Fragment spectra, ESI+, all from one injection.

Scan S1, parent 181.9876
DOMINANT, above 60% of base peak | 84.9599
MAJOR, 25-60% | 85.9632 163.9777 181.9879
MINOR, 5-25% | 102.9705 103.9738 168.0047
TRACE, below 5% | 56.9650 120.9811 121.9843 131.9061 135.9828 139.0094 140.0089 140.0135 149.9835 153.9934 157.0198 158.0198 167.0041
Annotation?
Likely inorganic or metal-containing ion. Retention time: 1.6 min.

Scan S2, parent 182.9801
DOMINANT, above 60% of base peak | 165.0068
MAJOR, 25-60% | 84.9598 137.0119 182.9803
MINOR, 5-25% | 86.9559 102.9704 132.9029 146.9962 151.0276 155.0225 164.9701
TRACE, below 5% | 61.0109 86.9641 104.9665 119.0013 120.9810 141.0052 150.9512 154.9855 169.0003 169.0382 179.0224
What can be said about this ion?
Reads as calcium adduct ion (CaCH4N4O3Na+). Retention time: 1.6 min.

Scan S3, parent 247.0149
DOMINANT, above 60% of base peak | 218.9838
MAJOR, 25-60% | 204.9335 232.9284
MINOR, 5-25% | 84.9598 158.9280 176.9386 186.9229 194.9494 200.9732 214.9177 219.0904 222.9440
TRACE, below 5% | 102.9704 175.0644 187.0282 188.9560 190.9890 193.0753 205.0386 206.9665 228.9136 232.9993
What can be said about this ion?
Likely inorganic or metal-containing ion. Retention time: 1.6 min.

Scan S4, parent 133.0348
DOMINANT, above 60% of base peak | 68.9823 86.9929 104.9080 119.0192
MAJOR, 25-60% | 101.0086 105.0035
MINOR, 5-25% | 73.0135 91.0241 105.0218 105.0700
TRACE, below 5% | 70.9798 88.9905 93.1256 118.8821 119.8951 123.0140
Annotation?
Reads as magnesium adduct ion (MgC3H9O4+). Retention time: 1.6 min.

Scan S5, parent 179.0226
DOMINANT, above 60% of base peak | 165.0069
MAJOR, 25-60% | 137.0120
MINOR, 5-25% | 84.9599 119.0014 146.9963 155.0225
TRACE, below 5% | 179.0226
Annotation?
Reads as calcium adduct ion (CaC4H11O5+). Retention time: 1.6 min.

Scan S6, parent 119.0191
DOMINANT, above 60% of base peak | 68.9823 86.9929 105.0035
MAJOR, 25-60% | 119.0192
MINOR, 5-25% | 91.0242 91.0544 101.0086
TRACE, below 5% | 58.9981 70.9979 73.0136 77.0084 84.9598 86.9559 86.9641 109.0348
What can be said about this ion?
Reads as magnesium adduct ion (MgC2H7O4+). Retention time: 1.6 min.

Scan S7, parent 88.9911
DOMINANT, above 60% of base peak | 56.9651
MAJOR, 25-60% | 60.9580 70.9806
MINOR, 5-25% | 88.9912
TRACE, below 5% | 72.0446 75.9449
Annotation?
Likely inorganic or metal-containing ion. Retention time: 1.6 min.

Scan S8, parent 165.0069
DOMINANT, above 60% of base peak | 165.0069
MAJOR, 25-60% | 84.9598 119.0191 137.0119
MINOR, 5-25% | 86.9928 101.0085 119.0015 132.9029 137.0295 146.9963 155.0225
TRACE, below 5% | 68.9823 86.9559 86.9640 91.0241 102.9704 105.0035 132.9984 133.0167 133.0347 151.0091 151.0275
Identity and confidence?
Reads as magnesium adduct ion (MgC3H9O4S+). Retention time: 1.6 min.

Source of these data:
MS platform: Q Exactive HF
Method: LC-HRMS Q Exactive HF, positive mode
Setting: river, Luxembourg monitoring
Material: river surface water
Extract: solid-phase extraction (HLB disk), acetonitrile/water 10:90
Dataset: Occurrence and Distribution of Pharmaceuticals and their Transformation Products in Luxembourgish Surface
